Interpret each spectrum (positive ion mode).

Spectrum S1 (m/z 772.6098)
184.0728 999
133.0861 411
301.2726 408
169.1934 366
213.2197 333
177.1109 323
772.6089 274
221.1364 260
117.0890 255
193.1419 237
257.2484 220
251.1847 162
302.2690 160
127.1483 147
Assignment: Fragments with one fitting formula: 169.1934 C12H25+, 127.1483 C9H19+. It comes off at 11.7 min.

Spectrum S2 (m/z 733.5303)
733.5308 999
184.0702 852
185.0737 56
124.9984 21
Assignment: Ion formula probably C42H74N2O6P+. A better scan would help confirm this. It comes off at 11.7 min.

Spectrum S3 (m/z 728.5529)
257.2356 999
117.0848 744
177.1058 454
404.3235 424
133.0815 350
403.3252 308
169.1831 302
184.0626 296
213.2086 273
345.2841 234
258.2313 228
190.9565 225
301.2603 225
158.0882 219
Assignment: Ion formula probably C41H79NO7P+. A better scan would help confirm this. It comes off at 11.8 min.

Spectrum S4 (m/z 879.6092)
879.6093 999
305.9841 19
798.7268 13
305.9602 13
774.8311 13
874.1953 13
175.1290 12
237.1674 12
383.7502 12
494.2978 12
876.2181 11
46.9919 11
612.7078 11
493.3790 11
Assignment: Ion formula probably C48H89NaO10P+. This ion alone may not settle the call. It comes off at 11.8 min.

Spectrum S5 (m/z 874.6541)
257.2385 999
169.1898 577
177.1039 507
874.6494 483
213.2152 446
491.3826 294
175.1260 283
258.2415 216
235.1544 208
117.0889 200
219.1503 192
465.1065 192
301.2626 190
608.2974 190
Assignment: Ion formula probably C48H93NO10P+. A better scan would help confirm this. It comes off at 11.8 min.

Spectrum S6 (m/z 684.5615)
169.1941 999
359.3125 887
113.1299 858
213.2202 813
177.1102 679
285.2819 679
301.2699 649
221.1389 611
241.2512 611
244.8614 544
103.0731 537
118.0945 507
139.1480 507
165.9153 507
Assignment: Ion formula probably C36H78NO10+. This spectrum alone may not be enough to confirm it. It comes off at 11.9 min.

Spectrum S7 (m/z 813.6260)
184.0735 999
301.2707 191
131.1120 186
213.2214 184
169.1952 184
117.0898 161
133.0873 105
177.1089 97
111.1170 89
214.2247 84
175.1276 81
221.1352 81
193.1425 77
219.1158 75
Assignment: Fragments with one fitting formula: 169.1952 C12H25+, 111.1170 C8H15+. It comes off at 11.9 min.

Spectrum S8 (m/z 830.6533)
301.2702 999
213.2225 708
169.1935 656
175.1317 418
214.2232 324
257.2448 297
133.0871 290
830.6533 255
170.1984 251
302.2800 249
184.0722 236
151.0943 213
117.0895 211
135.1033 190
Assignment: Fragments with one fitting formula: 169.1935 C12H25+. It comes off at 11.9 min.

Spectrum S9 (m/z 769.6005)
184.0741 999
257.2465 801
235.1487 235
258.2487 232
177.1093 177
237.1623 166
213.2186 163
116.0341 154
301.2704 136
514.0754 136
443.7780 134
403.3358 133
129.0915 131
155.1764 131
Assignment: Fragments with one fitting formula: 129.0915 C7H13O2+, 116.0341 C4H6NO3+. It comes off at 12.1 min.

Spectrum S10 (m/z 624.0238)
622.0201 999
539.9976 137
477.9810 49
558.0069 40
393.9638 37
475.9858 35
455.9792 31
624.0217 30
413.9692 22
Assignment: Likely inorganic or metal-containing ion. A better scan would help confirm this. Estimated probability 0.76. It comes off at 12.2 min.

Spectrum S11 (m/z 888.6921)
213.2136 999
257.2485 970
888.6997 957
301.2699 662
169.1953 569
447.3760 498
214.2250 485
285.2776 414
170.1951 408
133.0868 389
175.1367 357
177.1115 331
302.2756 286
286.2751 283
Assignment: Fragments with one fitting formula: 169.1953 C12H25+. It comes off at 12.2 min.

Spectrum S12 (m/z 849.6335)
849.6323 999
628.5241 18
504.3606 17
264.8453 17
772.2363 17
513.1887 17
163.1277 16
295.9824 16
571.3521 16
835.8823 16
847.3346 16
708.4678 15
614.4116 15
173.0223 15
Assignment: Ion formula probably C45H90N2O10P+. This ion alone may not settle the call. It comes off at 12.3 min.

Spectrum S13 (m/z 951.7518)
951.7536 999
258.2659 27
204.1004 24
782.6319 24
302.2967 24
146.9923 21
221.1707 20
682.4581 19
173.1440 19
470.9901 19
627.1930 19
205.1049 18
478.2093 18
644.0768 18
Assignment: Ion formula probably C55H104N2O8P+. A better scan would help confirm this. It comes off at 12.5 min.

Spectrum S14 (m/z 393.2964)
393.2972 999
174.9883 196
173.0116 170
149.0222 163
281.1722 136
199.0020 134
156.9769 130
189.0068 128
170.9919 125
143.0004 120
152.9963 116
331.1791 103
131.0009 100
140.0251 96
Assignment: Ion formula probably C22H42NaO4+. A better scan would help confirm this. It comes off at 12.7 min.

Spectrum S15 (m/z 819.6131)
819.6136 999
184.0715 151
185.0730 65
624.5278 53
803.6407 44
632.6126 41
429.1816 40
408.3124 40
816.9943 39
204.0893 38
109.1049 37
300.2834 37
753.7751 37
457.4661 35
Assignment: Ion formula probably C44H88N2O9P+. A better scan would help confirm this. It comes off at 12.8 min.

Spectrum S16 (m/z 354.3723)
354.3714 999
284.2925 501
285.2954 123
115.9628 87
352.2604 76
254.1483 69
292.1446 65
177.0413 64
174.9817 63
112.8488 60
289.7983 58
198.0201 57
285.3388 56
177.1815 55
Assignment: Ion formula probably C23H48NO+. It comes off at 12.9 min.

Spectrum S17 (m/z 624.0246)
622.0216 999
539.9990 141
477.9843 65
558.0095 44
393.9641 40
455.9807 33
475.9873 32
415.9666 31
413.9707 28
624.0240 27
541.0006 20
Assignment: Likely inorganic or metal-containing ion. A better scan would help confirm this. Estimated probability 0.70. It comes off at 13.5 min.

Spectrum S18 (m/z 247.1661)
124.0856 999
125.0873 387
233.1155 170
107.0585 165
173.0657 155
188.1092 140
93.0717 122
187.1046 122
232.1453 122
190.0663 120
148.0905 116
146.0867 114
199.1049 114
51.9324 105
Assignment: Ion formula probably C11H23N2O4+. A better scan would help confirm this. Much of the strong signal is not assigned to this ion. It comes off at 13.8 min.

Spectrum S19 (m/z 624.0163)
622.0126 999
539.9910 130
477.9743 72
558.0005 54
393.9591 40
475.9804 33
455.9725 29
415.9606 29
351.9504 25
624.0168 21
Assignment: Likely inorganic or metal-containing ion. Estimated probability 0.80. It comes off at 14.1 min.

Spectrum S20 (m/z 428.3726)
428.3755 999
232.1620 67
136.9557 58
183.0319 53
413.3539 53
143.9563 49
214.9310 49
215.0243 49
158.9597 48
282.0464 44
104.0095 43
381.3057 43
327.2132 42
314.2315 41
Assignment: Ion formula probably C25H50NO4+. A better scan would help confirm this. It comes off at 14.3 min.

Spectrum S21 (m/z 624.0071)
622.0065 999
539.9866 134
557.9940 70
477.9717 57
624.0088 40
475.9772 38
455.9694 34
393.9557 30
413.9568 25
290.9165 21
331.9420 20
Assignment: Likely inorganic or metal-containing ion. Estimated probability 0.80. It comes off at 14.8 min.

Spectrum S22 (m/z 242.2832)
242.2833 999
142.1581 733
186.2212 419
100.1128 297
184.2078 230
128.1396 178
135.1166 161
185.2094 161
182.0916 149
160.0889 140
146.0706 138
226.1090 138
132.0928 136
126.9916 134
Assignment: Composition C16H36N+; not identified further. It comes off at 16.2 min.

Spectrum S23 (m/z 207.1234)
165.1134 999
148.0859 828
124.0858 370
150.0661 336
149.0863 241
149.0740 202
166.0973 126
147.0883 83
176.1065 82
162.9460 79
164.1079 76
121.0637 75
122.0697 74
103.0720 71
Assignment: Likely formula C10H14N4O ([M+H]+, ion C10H15N4O+). Estimated probability 0.76. It comes off at 16.2 min.
Annotated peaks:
  166.0973 = C8H12N3O+ loss of C2H3N
  165.1134 = C8H13N4+ loss of C2H2O
  150.0661 = C7H8N3O+ loss of C3H7N
  148.0859 = C8H10N3+ loss of C2H5NO
  124.0858 = C6H10N3+ loss of C4H5NO
  122.0697 = C6H8N3+ loss of C4H7NO
  121.0637 = C8H9O+ loss of C2H6N4

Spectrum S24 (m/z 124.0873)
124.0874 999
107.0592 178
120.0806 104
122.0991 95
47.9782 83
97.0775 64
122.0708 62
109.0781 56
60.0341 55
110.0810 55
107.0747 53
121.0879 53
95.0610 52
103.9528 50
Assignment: Composition C6H10N3+; not identified further. A better scan would help confirm this. It comes off at 16.2 min.

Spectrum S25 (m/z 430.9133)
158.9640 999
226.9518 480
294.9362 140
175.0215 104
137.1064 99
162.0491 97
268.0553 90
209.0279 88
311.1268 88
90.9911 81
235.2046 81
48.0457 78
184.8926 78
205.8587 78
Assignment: Likely inorganic or metal-containing ion. A better scan would help confirm this. Estimated probability 0.78. It comes off at 16.3 min.

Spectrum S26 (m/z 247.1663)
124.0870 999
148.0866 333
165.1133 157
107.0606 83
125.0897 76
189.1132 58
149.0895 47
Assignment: Ion formula probably C12H19N6+. Estimated probability 0.74. It comes off at 16.3 min.
Annotated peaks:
  189.1132 = C10H13N4+ loss of C2H6N2
  165.1133 = C8H13N4+ loss of C4H6N2
  148.0866 = C8H10N3+ loss of C4H9N3
  124.0870 = C6H10N3+
  107.0606 = C6H7N2+

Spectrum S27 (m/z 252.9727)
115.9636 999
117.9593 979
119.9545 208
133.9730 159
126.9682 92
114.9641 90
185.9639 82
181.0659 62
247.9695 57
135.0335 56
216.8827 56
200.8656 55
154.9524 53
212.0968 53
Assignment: Likely inorganic or metal-containing ion. A better scan would help confirm this. Estimated probability 0.78. It comes off at 16.3 min.

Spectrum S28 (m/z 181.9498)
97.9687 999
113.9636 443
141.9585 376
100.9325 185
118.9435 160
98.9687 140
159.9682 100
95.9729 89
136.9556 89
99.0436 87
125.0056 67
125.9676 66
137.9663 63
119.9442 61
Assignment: Likely inorganic or metal-containing ion. Estimated probability 0.80. It comes off at 16.5 min.

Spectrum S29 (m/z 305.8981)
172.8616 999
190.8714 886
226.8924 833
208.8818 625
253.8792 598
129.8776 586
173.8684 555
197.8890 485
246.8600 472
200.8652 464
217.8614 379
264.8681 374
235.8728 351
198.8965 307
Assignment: Likely inorganic or metal-containing ion. A better scan would help confirm this. Estimated probability 0.78. It comes off at 16.9 min.

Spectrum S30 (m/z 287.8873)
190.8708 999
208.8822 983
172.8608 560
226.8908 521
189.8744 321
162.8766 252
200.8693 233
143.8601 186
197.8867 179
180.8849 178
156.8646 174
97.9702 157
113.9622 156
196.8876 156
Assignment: Likely inorganic or metal-containing ion. A better scan would help confirm this. Estimated probability 0.78. It comes off at 16.9 min.

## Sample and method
Sample origin: Homo sapiens
Instrument: maXis
Preparation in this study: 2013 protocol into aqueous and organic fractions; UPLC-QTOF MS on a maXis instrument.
Sample: method: aqueous extract, maXis; material: gastrointestinal mucosal biopsy or stool
Study: Human dataset
MassIVE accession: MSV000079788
